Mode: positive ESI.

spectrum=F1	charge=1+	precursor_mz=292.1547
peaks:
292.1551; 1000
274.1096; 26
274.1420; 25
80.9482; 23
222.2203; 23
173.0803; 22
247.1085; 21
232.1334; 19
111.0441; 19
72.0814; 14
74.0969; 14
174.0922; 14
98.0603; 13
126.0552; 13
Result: Ion formula C16H22NO4+; adduct and structure open. A better scan would help confirm this. RT = 55 s

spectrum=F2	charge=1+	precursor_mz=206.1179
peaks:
206.1170; 1000 [precursor]
174.1124; 101
112.0759; 88 [C6H10NO+ (loss of C6H6O)]
98.0604; 74 [C5H8NO+]
116.0528; 42
88.0760; 38 [C4H10NO+]
74.0603; 32 [C3H8NO+]
178.0858; 32
160.1114; 31
188.1065; 31
96.0809; 30 [C6H10N+]
114.0553; 29 [C5H8NO2+ (loss of C7H8)]
114.0913; 27 [C6H12NO+ (loss of C6H4O)]
68.0500; 25 [C4H6N+]
Result: Ion formula probably C12H16NO2+. RT = 57 s

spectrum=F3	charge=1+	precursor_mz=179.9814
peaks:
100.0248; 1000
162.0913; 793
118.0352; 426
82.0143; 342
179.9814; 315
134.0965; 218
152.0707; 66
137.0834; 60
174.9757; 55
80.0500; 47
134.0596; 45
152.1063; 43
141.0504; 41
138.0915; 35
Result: Neutral losses: SO3 to 100.0248. RT = 57 s

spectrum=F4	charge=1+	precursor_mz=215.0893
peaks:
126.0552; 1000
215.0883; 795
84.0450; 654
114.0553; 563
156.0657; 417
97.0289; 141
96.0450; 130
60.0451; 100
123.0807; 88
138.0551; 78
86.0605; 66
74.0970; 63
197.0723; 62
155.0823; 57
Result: Low-mass fragments fit 156.0657 C7H10NO3+, 155.0823 C7H11N2O2+, 138.0551 C7H8NO2+, 96.0450 C5H6NO+, 86.0605 C4H8NO+, 84.0450 C4H6NO+, 60.0451 C2H6NO+. Commonly read as 84.0450 (glutamate or glutamine fragment), though other structures fit. RT = 58 s

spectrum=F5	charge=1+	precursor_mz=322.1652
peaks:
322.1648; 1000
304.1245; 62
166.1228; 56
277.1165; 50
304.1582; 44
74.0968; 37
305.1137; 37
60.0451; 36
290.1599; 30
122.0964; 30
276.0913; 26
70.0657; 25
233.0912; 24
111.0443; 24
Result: Ion formula probably C17H24NO5+. A better scan would help confirm this. RT = 58 s

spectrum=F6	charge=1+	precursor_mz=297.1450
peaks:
297.1472; 1000 [precursor]
279.0986; 212
279.1356; 125 [C14H19N2O4+ (loss of H2O)]
261.1237; 100 [C14H17N2O3+ (loss of 2 H2O)]
251.1030; 86 [C12H15N2O4+ (loss of C2H6O)]
261.0873; 63
233.0955; 56
207.1134; 51 [C11H15N2O2+ (loss of C3H6O3)]
280.0821; 50
235.1090; 45 [C12H15N2O3+ (loss of C2H6O2)]
206.0818; 43 [C11H12NO3+ (loss of C3H9NO2)]
223.8684; 40
110.0605; 39 [C6H8NO+]
190.0865; 39 [C11H12NO2+]
Result: Likely formula C14H20N2O5 ([M+H]+, ion C14H21N2O5+). A better scan would help confirm this. RT = 59 s

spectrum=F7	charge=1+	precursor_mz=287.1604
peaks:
166.0863; 1000 [C9H12NO2+]
227.1461; 216
123.0436; 162 [C7H7O2+]
209.0928; 160 [C10H13N2O3+ (loss of C3H10O2)]
269.1516; 159
226.1060; 156
83.0498; 154 [C5H7O+]
255.1355; 154 [C12H19N2O4+ (loss of CH4O)]
74.0972; 149 [C4H12N+]
112.0772; 125
132.0543; 116
149.0595; 112 [C9H9O2+]
68.0932; 95
Result: Ion formula probably C13H23N2O5+. A better scan would help confirm this. RT = 59 s

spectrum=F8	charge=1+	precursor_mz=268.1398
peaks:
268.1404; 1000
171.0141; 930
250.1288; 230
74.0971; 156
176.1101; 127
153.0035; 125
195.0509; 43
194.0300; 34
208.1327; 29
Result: Neutral losses: H2O to 250.1288. Low-mass fragments fit 74.0971 C4H12N+. RT = 60 s

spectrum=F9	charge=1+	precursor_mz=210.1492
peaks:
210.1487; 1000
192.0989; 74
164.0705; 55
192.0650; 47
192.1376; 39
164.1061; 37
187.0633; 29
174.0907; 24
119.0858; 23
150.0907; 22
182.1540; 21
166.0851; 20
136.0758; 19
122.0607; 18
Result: Ion formula probably C12H20NO2+. RT = 61 s

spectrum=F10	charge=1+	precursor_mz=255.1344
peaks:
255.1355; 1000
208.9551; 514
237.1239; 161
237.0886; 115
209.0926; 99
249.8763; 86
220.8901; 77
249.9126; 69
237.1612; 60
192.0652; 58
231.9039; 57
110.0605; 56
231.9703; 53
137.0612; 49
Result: Ion formula probably C12H19N2O4+. Another ion of the same compound would help confirm this. RT = 62 s

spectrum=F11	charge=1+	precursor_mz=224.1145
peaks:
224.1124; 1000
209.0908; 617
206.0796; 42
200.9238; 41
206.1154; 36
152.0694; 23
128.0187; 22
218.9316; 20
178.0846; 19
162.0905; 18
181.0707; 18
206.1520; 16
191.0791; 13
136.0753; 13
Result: No annotation. RT = 63 s

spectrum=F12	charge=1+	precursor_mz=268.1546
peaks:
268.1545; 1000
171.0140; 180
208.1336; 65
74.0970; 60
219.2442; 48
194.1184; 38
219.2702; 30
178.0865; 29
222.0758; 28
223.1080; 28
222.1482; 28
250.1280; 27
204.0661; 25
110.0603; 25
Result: Ion formula probably C14H22NO4+. RT = 64 s

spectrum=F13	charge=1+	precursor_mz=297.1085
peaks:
297.1078; 1000 [precursor]
279.0979; 843 [C13H15N2O5+ (loss of H2O)]
251.1026; 497 [C12H15N2O4+ (loss of CH2O2)]
279.1346; 449
280.0818; 229 [C13H14NO6+ (loss of NH3)]
234.0756; 227
190.0870; 222 [C11H12NO2+]
233.0928; 215 [C12H13N2O3+ (loss of CH2O2 + H2O)]
261.0865; 196
206.0814; 189 [C11H12NO3+ (loss of C2H5NO3)]
163.0748; 182
261.1195; 178
192.0652; 164 [C10H10NO3+]
193.0978; 163 [C10H13N2O2+]
Result: Likely formula C13H16N2O6 ([M+H]+, ion C13H17N2O6+). RT = 65 s.
Structure candidates for C13H16N2O6 [M+H]+, most likely first: O=C(O)CCCN=CC=C1C=C(C(=O)O)NC(C(=O)O)C1, p=13%; O=C(O)CCC(N=CC=C1C=C(C(=O)O)NCC1)C(=O)O, p=4%; Cc1ncc(CO)c(C=NC(CCC(=O)O)C(=O)O)c1O, p=4%; other, p=79%

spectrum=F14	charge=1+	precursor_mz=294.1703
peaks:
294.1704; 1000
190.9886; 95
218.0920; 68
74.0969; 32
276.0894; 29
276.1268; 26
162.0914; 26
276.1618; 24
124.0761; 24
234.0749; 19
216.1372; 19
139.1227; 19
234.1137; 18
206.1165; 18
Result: Ion formula probably C16H24NO4+. A better scan would help confirm this. RT = 66 s

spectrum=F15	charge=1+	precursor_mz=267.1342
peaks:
267.1350; 1000 [precursor]
249.1236; 257 [C13H17N2O3+ (loss of H2O)]
249.0878; 117
221.0919; 70 [C11H13N2O3+ (loss of C2H6O)]
231.1142; 54 [C13H15N2O2+ (loss of 2 H2O)]
205.0964; 53
136.0761; 51 [C8H10NO+]
221.1293; 48 [C12H17N2O2+ (loss of CH2O2)]
208.0978; 46 [C11H14NO3+ (loss of C2H5NO)]
179.0822; 45 [C9H11N2O2+ (loss of C4H8O2)]
223.1075; 41 [C11H15N2O3+ (loss of C2H4O)]
203.1183; 41 [C12H15N2O+ (loss of CH2O2 + H2O)]
207.0762; 36 [C10H11N2O3+ (loss of C3H8O)]
147.0812; 34 [C10H11O+]
Result: Likely formula C13H18N2O4 ([M+H]+, ion C13H19N2O4+). RT = 67 s.
Structure candidates for C13H18N2O4 [M+H]+, most likely first: jenamidine B, CC(=CC(C)O)C1=CC(=O)N2CCCC(=O)C2(O)N1, p=19%; Jenamidine C, CCC=C(CO)C1=CC(=O)N2CCCC(=O)C2(O)N1, p=11%; other, p=70%

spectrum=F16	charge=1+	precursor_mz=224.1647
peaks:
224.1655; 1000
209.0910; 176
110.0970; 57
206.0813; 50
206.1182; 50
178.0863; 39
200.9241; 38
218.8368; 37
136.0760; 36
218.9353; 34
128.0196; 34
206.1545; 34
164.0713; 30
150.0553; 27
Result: Ion formula probably C13H22NO2+. A better scan would help confirm this. RT = 70 s

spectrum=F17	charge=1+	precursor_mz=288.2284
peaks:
112.1125; 1000 [C7H14N+]
256.2020; 298 [C13H26N3O2+ (loss of CH4O)]
100.1125; 189 [C6H14N+]
239.1756; 91 [C13H23N2O2+ (loss of CH7NO)]
58.0659; 68 [C3H8N+]
128.0710; 48 [C6H10NO2+]
98.0971; 43 [C6H12N+]
227.1751; 37
221.1650; 33
129.1389; 25
209.1653; 25
74.0970; 21
111.0445; 21
Result: Ion formula probably C14H30N3O3+. RT = 70 s

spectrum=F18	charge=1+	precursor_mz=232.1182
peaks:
98.0605; 1000 [C5H8NO+]
140.0708; 940 [C7H10NO2+ (loss of C3H8O3)]
208.9548; 450
84.0449; 319 [C4H6NO+]
126.0554; 259 [C6H8NO2+]
138.0547; 121 [C7H8NO2+ (loss of C3H10O3)]
85.0285; 107 [C4H5O2+]
174.1275; 101
219.2441; 96
128.0706; 93 [C6H10NO2+]
114.0548; 84 [C5H8NO2+]
219.2680; 81
182.0812; 79 [C9H12NO3+ (loss of CH6O2)]
99.0443; 78 [C5H7O2+]
Result: Ion formula probably C10H18NO5+. RT = 71 s

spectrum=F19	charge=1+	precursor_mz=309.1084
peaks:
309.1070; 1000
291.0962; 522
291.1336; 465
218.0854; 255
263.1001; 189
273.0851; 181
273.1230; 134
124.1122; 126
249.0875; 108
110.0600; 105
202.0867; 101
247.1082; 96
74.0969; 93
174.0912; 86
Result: Neutral losses: C2H4O2 to 249.0875. Low-mass fragments fit 124.1122 C8H14N+, 110.0600 C6H8NO+, 74.0969 C4H12N+. RT = 72 s

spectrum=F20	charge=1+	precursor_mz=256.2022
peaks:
112.1124; 1000 [C7H14N+]
238.1432; 151
58.0659; 118 [C3H8N+]
100.1125; 93 [C6H14N+]
158.0816; 66
196.1335; 64 [C11H18NO2+ (loss of C2H8N2)]
100.0763; 62 [C5H10NO+]
128.0710; 58 [C6H10NO2+]
98.0969; 57 [C6H12N+]
250.9099; 42
221.2182; 40
221.1653; 39
111.0809; 38
111.0445; 36
Result: Likely formula C13H25N3O2 ([M+H]+, ion C13H26N3O2+). RT = 73 s

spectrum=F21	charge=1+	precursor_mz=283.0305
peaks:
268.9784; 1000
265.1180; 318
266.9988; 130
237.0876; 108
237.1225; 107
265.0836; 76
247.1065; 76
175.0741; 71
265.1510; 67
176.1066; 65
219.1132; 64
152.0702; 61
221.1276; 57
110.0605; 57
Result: No confident match or formula. RT = 74 s

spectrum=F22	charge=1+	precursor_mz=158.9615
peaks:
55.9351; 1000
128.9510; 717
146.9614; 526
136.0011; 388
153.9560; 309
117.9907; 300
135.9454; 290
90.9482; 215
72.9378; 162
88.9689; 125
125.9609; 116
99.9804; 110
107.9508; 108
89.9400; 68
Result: Reads as inorganic or metal-containing ion. RT = 74 s

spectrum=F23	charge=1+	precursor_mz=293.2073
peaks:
74.0971; 1000 [C4H12N+]
275.1024; 267
275.1400; 211
249.1223; 127
159.0807; 103 [C11H11O+]
247.1070; 99
149.0235; 96
57.0706; 93 [C4H9+]
231.1136; 93
177.0535; 78
257.0928; 75
219.1133; 72
177.0907; 71
258.0760; 71
Result: Ion formula probably C13H29N2O5+. Another ion of the same compound would help confirm this. RT = 75 s

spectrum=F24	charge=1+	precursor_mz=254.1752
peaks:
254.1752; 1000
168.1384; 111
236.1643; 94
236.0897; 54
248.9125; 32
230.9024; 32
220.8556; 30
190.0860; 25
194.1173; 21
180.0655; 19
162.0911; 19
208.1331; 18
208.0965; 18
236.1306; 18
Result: Ion formula C14H24NO3+; adduct and structure open. Another ion of the same compound would help confirm this. RT = 75 s

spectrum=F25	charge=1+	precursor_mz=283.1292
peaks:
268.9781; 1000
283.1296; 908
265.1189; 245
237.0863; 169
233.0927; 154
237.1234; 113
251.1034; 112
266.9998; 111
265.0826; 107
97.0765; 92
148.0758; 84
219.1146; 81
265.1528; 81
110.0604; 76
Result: Ion formula probably C13H19N2O5+. RT = 76 s

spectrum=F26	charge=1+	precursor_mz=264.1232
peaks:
264.1237; 1000 [precursor]
246.1131; 110 [C14H16NO3+ (loss of H2O)]
160.1121; 52 [C11H14N+]
218.1180; 51 [C13H16NO2+ (loss of CH2O2)]
220.1341; 25 [C13H18NO2+ (loss of CO2)]
246.1493; 18
190.0871; 18 [C11H12NO2+ (loss of C3H6O2)]
219.1121; 17
202.1226; 16 [C13H16NO+ (loss of CH2O3)]
204.1018; 15 [C12H14NO2+ (loss of C2H4O2)]
182.0497; 15
138.0561; 14 [C7H8NO2+]
200.1083; 14 [C13H14NO+ (loss of CH2O2 + H2O)]
232.0952; 13
Result: Likely formula C14H17NO4 ([M+H]+, ion C14H18NO4+). RT = 76 s

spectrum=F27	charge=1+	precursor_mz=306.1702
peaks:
306.1697; 1000 [precursor]
96.0813; 78 [C6H10N+]
274.1430; 59
288.1284; 43
221.8365; 40
288.1617; 33
260.0951; 33
74.0968; 25 [C4H12N+]
244.1322; 22
82.0658; 21 [C5H8N+]
163.0754; 19 [C10H11O2+]
98.0603; 19 [C5H8NO+]
124.0389; 19 [C6H6NO2+]
124.0761; 18 [C7H10NO+]
Result: Ion formula probably C17H24NO4+. RT = 76 s

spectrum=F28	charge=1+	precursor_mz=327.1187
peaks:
309.1069; 1000
327.1143; 888
74.0971; 510 [C4H12N+]
281.1135; 496 [C13H17N2O5+ (loss of CH2O2)]
309.1466; 491
220.0959; 484
263.1025; 356
264.0871; 337 [C13H14NO5+ (loss of CH5NO2)]
291.0963; 336
164.0706; 334 [C9H10NO2+]
147.0800; 332 [C10H11O+]
98.9847; 310
267.0983; 294 [C12H15N2O5+ (loss of C2H4O2)]
292.0821; 283 [C14H14NO6+ (loss of H2O + NH3)]
Result: Likely formula C14H18N2O7 ([M+H]+, ion C14H19N2O7+). A better scan would help confirm this. RT = 77 s.
Structure candidates for C14H18N2O7 [M+H]+, most likely first: Humilixanthin, O=C(O)C1=CC(=CC=NC(CCCO)C(=O)O)CC(C(=O)O)N1, p=16%; other, p=84%

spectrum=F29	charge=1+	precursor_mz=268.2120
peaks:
74.0970; 1000
57.0706; 72 [C4H9+]
250.1060; 27
194.1182; 24
Result: Ion formula probably C12H30NO5+. RT = 79 s

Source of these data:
Source given for the study: environmental samples
Acquired on: Q Exactive HF
Preparation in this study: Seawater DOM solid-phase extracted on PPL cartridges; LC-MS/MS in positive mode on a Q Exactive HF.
Material: seawater dissolved organic matter
Extract: PPL solid-phase extraction
Setting: incubation experiment E2
Method: LC-MS/MS positive mode, Q Exactive HF
Project: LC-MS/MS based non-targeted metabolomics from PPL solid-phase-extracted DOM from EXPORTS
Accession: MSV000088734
